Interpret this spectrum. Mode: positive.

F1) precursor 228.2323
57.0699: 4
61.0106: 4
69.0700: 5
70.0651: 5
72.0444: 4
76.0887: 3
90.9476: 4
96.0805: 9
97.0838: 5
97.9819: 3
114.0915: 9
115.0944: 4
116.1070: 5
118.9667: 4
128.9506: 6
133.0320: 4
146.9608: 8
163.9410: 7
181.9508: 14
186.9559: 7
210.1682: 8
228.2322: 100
Reads as inorganic or metal-containing ion. This scan alone may not settle the call. Estimated probability 0.78. RT 3.0 min.

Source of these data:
Species: Mus musculus
Mass spectrometer: Q Exactive
Sample: genotype: heterozygous Baat knockout; extract: 70% methanol; material: feces
Dataset: BAAT knockout mouse metabolome
Tags: Mouse, bile acid, BAAT
